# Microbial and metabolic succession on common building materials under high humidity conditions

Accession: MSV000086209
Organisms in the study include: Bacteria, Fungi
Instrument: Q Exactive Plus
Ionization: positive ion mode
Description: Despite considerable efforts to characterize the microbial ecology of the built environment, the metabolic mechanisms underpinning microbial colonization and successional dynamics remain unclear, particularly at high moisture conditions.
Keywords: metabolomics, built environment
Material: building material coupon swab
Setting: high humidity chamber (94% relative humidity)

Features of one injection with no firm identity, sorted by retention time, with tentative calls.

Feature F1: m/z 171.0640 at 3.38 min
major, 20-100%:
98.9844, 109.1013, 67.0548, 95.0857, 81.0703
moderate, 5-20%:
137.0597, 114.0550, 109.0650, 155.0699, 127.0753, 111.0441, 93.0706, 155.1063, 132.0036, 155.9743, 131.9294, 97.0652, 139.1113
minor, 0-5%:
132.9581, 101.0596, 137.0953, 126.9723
Precursor loses CO2 to 127.0753, C2H4O2 to 111.0441. Small ions: 95.0857 C7H11+, 81.0703 C6H9+, 67.0548 C5H7+.

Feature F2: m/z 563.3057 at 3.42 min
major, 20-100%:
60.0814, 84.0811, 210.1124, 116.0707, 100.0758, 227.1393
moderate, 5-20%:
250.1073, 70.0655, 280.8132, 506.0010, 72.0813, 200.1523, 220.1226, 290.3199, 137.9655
Small ions: 116.0707 C5H10NO2+, 84.0811 C5H10N+, 60.0814 C3H10N+. Tentative formulas, best first: C28H43N4O8+ 0.10.

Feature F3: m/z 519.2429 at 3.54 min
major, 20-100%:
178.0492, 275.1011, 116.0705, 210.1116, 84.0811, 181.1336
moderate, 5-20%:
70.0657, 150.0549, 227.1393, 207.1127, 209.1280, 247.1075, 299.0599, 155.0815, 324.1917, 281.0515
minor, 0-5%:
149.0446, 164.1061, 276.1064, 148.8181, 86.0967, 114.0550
Small ions: 116.0705 C5H10NO2+, 84.0811 C5H10N+, 70.0657 C4H8N+. Tentative formulas, best first: C25H35N4O8+ 0.09.

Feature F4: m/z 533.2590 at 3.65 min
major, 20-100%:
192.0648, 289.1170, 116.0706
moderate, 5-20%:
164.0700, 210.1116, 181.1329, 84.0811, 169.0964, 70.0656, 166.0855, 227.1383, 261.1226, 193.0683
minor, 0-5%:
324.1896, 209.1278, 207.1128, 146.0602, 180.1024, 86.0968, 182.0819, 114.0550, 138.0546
Small ions: 116.0706 C5H10NO2+, 84.0811 C5H10N+, 70.0656 C4H8N+. Tentative formulas, best first: C26H37N4O8+ 0.09.

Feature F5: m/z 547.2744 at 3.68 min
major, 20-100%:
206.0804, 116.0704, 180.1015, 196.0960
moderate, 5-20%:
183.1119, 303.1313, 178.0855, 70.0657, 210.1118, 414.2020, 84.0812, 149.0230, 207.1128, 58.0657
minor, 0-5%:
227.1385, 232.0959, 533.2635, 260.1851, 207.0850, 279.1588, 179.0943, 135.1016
Small ions: 116.0704 C5H10NO2+, 84.0812 C5H10N+, 70.0657 C4H8N+. Tentative formulas, best first: C27H39N4O8+ 0.08.

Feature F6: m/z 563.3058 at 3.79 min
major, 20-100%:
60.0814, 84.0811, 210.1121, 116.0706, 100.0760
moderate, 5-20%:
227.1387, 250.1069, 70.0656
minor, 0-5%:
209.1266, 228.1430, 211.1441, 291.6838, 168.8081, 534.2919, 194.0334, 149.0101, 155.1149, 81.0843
Small ions: 116.0706 C5H10NO2+, 84.0811 C5H10N+, 60.0814 C3H10N+.

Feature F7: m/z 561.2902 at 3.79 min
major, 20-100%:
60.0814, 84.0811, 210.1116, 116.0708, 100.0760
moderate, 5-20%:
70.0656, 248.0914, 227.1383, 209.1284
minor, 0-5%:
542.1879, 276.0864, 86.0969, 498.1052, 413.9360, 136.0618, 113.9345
Small ions: 116.0708 C5H10NO2+, 84.0811 C5H10N+, 60.0814 C3H10N+. Tentative formulas, best first: C28H41N4O8+ 0.09.

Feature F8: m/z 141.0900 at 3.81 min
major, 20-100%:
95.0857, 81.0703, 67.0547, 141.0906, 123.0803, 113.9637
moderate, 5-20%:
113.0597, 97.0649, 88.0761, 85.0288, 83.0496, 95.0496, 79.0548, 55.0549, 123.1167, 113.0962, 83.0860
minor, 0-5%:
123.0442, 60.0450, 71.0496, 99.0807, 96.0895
Precursor loses H2O to 123.0803, C2H4 to 113.0597, CH2O2 to 95.0857, C2H4O2 to 81.0703. Fragments: 95.0857 C7H11+, 81.0703 C6H9+. C8H13O2+; most likely C8H12O2 as [M+H]+. No structure assigned. Confidence 0.79.

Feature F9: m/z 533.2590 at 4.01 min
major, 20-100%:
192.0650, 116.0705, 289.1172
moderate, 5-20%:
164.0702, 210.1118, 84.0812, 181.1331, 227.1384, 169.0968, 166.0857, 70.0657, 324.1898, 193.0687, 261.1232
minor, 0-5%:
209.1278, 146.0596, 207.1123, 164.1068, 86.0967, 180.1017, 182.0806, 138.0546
Small ions: 169.0968 C8H13N2O2+, 116.0705 C5H10NO2+, 84.0812 C5H10N+. Tentative formulas, best first: C26H37N4O8+ 0.11.

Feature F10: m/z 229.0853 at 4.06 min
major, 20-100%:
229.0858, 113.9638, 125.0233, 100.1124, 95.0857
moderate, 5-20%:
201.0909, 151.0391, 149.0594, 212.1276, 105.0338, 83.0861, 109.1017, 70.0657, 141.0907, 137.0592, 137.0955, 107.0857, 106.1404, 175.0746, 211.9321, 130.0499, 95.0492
Precursor loses CO to 201.0909, C6H6 to 151.0391. Ion formula C14H13O3+; adduct and structure open. A better scan would help confirm this.

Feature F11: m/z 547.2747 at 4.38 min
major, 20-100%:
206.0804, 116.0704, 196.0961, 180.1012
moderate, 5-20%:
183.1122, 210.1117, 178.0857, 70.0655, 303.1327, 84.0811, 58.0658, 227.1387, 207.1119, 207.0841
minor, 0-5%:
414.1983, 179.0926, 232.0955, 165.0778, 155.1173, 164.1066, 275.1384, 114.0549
Small ions: 116.0704 C5H10NO2+, 84.0811 C5H10N+, 70.0655 C4H8N+.

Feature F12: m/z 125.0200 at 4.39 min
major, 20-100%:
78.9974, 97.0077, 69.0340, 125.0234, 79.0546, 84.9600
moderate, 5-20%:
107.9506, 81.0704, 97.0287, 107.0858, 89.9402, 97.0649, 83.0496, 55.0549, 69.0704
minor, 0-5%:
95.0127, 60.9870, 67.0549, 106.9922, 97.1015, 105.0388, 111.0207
Main product ions: 97.0287 C5H5O2+, 95.0127 C5H3O2+, 69.0340 C4H5O+. Ion formula probably C6H5O3+. Much of the strong signal is not assigned to this ion.

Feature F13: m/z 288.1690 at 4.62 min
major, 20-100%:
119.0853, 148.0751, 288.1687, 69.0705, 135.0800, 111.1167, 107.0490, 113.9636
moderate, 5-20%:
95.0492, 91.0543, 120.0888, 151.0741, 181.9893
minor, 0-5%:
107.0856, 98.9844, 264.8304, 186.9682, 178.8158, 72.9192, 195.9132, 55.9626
Small ions: 119.0853 C9H11+, 111.1167 C8H15+, 69.0705 C5H9+. Tentative formulas, best first: C16H22N3O2+ 0.30.

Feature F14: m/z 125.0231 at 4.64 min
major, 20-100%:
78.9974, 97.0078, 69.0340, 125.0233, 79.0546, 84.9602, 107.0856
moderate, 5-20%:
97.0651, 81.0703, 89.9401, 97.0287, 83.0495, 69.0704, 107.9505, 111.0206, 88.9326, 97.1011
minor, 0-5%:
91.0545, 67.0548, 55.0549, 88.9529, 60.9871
Precursor loses CO to 97.0287. Ion formula probably C6H5O3+. Much of the strong signal is not assigned to this ion.

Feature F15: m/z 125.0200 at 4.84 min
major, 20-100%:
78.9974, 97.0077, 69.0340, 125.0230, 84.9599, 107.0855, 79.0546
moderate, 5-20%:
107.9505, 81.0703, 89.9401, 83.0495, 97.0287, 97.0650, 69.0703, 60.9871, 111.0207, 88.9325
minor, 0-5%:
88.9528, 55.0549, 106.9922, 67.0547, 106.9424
Main product ions: 97.0287 C5H5O2+, 69.0340 C4H5O+. Ion formula probably C6H5O3+. Much of the strong signal is not assigned to this ion.

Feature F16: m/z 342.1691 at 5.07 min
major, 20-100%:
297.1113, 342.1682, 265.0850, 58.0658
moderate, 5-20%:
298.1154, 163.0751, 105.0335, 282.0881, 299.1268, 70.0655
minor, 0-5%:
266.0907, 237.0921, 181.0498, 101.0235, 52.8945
Precursor loses C2H7N to 297.1113. Fragment formulas: 299.1268 C18H19O4+, 297.1113 C18H17O4+, 265.0850 C17H13O3+, 163.0751 C10H11O2+, 105.0335 C7H5O+, 58.0658 C3H8N+. Ion formula C20H24NO4+; adduct and structure open. Confidence 1.00.
Candidates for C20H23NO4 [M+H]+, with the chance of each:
Magnoflorine, COc1cc2c3c(c1[O-])-c1c(ccc(OC)c1O)CC3[N+](C)(C)CC2 0.30
none of these 0.70

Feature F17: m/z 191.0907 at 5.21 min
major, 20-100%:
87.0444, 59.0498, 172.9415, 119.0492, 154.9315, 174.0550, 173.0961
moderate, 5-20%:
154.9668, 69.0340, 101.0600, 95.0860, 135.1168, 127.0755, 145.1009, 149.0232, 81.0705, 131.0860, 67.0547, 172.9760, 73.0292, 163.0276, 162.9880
Precursor loses C5H8O4 to 59.0498. Assigned ions: 119.0492 C8H7O+, 101.0600 C5H9O2+, 95.0860 C7H11+, 87.0444 C4H7O2+, 69.0340 C4H5O+, 59.0498 C3H7O+. C8H15O5+; most likely C8H14O5 as [M+H]+. No structure assigned. Confidence 0.84.

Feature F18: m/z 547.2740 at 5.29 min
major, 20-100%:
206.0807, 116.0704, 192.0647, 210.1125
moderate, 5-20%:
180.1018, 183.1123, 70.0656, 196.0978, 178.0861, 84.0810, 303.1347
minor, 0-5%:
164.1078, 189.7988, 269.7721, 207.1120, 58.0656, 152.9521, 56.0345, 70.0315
Small ions: 116.0704 C5H10NO2+, 84.0810 C5H10N+, 70.0656 C4H8N+.

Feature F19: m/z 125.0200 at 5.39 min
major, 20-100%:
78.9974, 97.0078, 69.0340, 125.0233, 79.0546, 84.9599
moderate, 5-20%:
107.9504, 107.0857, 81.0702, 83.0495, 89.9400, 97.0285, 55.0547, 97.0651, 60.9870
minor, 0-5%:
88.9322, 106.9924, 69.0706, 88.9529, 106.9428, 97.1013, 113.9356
Main product ions: 97.0285 C5H5O2+, 69.0340 C4H5O+. Ion formula probably C6H5O3+. Much of the strong signal is not assigned to this ion.

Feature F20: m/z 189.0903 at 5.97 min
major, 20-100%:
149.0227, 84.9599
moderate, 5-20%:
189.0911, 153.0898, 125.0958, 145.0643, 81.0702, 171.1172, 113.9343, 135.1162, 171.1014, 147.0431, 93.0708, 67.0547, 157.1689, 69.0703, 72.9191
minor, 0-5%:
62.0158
Peaks explained: 147.0431 C9H7O2+, 145.0643 C10H9O+, 81.0702 C6H9+. Ion formula probably C12H13O2+. Much of the strong signal is not assigned to this ion.

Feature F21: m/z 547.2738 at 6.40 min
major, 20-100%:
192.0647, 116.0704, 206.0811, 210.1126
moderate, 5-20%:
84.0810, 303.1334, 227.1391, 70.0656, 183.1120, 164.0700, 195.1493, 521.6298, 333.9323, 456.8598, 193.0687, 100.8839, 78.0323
Small ions: 116.0704 C5H10NO2+, 84.0810 C5H10N+, 70.0656 C4H8N+.

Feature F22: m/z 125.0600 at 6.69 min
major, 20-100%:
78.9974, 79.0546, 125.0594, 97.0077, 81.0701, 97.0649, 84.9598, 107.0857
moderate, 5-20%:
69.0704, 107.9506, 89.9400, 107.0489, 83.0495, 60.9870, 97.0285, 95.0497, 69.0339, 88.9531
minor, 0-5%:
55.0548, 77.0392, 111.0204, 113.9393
Precursor loses CO to 97.0649, CO2 to 81.0701, CH2O2 to 79.0546. Fragment formulas: 81.0701 C6H9+, 79.0546 C6H7+. Ion formula C7H9O2+; adduct and structure open.
